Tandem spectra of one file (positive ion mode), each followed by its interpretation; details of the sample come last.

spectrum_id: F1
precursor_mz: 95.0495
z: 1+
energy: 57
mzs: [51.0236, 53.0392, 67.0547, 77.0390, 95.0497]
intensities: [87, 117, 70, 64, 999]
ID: Likely Phenol, Oc1ccccc1 (C6H6O, [M+H]+). Observed at 3.4 min.
Fragment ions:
  95.0497: precursor
  77.0390: C6H5+ phenyl
  67.0547: C5H7+ loss of CO
  53.0392: C4H5+ loss of C2H2O
  51.0236: C4H3+ loss of C2H4O
Possible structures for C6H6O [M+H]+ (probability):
  Phenol, Oc1ccccc1 (73%)
  something else (27%)

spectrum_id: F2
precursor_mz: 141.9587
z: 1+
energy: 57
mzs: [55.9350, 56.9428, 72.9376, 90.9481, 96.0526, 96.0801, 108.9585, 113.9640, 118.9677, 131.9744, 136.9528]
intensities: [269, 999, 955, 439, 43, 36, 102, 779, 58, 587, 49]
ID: Likely inorganic or metal-containing ion. Observed at 3.4 min.

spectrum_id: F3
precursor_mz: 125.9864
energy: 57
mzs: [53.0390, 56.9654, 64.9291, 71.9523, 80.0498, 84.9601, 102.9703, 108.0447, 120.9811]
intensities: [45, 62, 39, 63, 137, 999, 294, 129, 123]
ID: Probably not a sample metabolite as such: calcium adduct ion, CaC3H4NO2+. Observed at 3.4 min.

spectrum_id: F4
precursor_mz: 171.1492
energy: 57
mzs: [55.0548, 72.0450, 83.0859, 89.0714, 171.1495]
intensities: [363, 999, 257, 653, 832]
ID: C9H19N2O+; most likely C9H18N2O as [M+H]+. No structure assigned. Observed at 3.4 min.
Fragment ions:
  171.1495: precursor
  89.0714: C3H9N2O+ loss of C6H10
  83.0859: C6H11+ loss of C3H8N2O
  72.0450: C3H6NO+ loss of C6H13N
  55.0548: C4H7+
Possible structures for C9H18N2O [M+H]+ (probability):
  3-Cyclohexyl-1,1-dimethylurea, CN(C)C(=O)NC1CCCCC1 (28%)
  something else (72%)

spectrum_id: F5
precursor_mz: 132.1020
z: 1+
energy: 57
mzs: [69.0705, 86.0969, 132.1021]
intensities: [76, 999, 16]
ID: Tentatively Isoleucine, CCC(C)C(N)C(=O)O or a related isomer (C6H13NO2, [M+H]+). Likely class: Carboxylic acids and derivatives. Observed at 3.4 min.
Fragment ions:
  132.1021: precursor
  86.0969: C5H12N+ loss of CH2O2
  69.0705: C5H9+ loss of CH5NO2
Possible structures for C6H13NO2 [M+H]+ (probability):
  Isoleucine, CCC(C)C(N)C(=O)O (53%)
  Leucine, CC(C)CC(N)C(=O)O (9%)
  Norleucine, CCCCC(N)C(=O)O (3%)
  something else (35%)

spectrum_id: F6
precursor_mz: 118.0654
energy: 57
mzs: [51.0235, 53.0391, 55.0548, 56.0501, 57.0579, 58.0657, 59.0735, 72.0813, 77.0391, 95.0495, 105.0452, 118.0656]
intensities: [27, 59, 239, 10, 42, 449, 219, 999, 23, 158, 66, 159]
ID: Composition C8H8N+; not identified further. The spectrum may be mixed. Observed at 3.4 min.

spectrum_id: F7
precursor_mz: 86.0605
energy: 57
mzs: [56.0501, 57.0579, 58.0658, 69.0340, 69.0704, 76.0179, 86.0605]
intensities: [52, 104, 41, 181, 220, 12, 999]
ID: C4H8NO+; most likely C4H7NO as [M+H]+. No structure assigned. The spectrum may be mixed. Observed at 3.4 min.
Fragment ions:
  86.0605: precursor
  69.0340: C4H5O+ loss of NH3
  58.0658: C3H8N+ loss of CO
  56.0501: C3H6N+ loss of CH2O
Possible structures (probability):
  2-Pyrrolidinone, OC1=NCCC1 as [M+H]+ (12%)
  gamma-Aminobutyric acid, NCCCC(=O)O as [M+H-H2O]+ (4%)
  something else (84%)

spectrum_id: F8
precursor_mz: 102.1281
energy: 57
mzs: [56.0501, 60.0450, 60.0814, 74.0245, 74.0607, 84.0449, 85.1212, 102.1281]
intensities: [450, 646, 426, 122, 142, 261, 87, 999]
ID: Tentative composition C6H16N+. This scan alone may not settle the call. The spectrum may be mixed. Observed at 3.4 min.

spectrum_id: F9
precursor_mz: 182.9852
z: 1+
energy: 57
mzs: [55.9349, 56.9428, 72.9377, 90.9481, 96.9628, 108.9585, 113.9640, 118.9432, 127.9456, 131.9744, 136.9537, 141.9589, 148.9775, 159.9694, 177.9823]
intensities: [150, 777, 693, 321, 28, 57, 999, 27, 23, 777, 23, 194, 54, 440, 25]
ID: Likely inorganic or metal-containing ion. Observed at 3.4 min.

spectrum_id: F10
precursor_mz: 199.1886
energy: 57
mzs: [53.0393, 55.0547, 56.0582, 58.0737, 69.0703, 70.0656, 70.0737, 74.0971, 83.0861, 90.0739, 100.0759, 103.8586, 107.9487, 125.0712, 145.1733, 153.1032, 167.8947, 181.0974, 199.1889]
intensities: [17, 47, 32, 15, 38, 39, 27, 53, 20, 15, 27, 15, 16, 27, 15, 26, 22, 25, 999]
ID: Likely Azacyclotridecan-2-one, O=C1CCCCCCCCCCCN1 (C12H23NO, [M+H]+). The selected precursor is its M+1 isotope peak. Observed at 3.4 min.

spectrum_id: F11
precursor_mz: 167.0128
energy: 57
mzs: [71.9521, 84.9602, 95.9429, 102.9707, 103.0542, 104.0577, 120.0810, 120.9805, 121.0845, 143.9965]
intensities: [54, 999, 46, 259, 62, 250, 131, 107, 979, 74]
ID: Likely inorganic or metal-containing ion. This scan alone may not settle the call. Observed at 3.4 min.

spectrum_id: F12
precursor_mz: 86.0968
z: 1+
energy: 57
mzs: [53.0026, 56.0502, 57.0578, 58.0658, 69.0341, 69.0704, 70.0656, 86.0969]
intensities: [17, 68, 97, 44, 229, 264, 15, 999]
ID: C5H12N+; most likely C5H11N as [M+H]+. No structure assigned. Observed at 3.4 min.
Fragment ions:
  86.0969: precursor
  70.0656: C4H8N+ loss of CH4
  69.0704: C5H9+ loss of NH3
  58.0658: C3H8N+ loss of C2H4
  56.0502: C3H6N+ loss of C2H6
Possible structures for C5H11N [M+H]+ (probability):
  pentan-2-imine, CCCC(C)=N (15%)
  Piperidine, C1CCNCC1 (10%)
  something else (75%)

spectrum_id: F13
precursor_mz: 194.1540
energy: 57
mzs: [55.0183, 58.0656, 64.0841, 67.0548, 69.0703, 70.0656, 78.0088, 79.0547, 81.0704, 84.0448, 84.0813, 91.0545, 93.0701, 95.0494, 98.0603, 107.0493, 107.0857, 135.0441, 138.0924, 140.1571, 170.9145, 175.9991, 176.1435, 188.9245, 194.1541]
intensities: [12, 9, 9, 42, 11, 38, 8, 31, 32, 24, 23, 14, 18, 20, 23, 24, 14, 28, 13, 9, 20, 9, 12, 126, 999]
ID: Composition C12H20NO+; not identified further. Observed at 3.4 min.
Fragment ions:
  194.1541: precursor
  176.1435: C12H18N+ loss of H2O
  138.0924: C8H12NO+ loss of C4H8
  107.0857: C8H11+ loss of C4H9NO
  107.0493: C7H7O+ loss of C5H13N
  98.0603: C5H8NO+ loss of C7H12
  95.0494: C6H7O+ loss of C6H13N
  93.0701: C7H9+
  91.0545: C7H7+
  84.0813: C5H10N+
  84.0448: C4H6NO+
  81.0704: C6H9+
  79.0547: C6H7+
  70.0656: C4H8N+
  69.0703: C5H9+
  67.0548: C5H7+
  58.0656: C3H8N+
  55.0183: C3H3O+

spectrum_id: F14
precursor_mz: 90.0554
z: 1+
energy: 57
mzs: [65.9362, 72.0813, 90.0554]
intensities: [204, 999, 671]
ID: Composition C3H8NO2+; not identified further. This scan alone may not settle the call. Observed at 3.4 min.

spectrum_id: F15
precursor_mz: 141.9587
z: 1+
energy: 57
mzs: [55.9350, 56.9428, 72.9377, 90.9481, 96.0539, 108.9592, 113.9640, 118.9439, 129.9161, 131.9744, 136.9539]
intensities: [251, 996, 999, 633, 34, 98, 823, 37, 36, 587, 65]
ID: Likely inorganic or metal-containing ion. Observed at 3.4 min.

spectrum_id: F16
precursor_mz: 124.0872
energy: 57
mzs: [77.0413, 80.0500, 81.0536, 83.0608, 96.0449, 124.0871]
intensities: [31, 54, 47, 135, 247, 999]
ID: Composition C6H10N3+; not identified further. This scan alone may not settle the call. Observed at 3.4 min.

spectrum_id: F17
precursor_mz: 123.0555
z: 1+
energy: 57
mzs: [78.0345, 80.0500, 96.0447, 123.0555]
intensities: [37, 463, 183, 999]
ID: [M+H]+ of C6H6N2O; probably Nicotinamide, NC(=O)c1cccnc1 or a near isomer. Likely class: Pyridines and derivatives. Observed at 3.4 min.
Fragment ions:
  123.0555: precursor
  96.0447: C5H6NO+ loss of HCN
  80.0500: C5H6N+ loss of HNCO
  78.0345: C5H4N+ loss of CH3NO
Possible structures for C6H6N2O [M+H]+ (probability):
  Nicotinamide, NC(=O)c1cccnc1 (45%)
  something else (55%)

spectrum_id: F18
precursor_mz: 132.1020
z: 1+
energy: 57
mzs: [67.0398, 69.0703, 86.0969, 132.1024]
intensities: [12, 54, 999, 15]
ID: C6H14NO2+; most likely C6H13NO2 as [M+H]+. No structure assigned. Observed at 3.5 min.
Fragment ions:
  132.1024: precursor
  86.0969: C5H12N+ loss of CH2O2
  69.0703: C5H9+ loss of CH5NO2
Possible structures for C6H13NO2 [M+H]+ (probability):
  Leucine, CC(C)CC(N)C(=O)O (34%)
  Isoleucine, CCC(C)C(N)C(=O)O (8%)
  something else (58%)

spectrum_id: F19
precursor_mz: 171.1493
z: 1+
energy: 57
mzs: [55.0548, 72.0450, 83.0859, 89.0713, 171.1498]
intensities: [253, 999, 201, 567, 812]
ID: C9H19N2O+; most likely C9H18N2O as [M+H]+. No structure assigned. Observed at 3.5 min.
Fragment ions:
  171.1498: precursor
  89.0713: C3H9N2O+ loss of C6H10
  83.0859: C6H11+ loss of C3H8N2O
  72.0450: C3H6NO+ loss of C6H13N
  55.0548: C4H7+
Possible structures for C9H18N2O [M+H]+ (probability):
  3-Cyclohexyl-1,1-dimethylurea, CN(C)C(=O)NC1CCCCC1 (28%)
  something else (72%)

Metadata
MS platform: Thermo Q Exactive HF hybrid Orbitrap
Run type: medium control
Dose: 20 µM
Medium: Brain Heart Infusion
Material: bacterial growth medium
Treatment: Enalaprilmaleate
This injection: sample source: bacterial growth media
Data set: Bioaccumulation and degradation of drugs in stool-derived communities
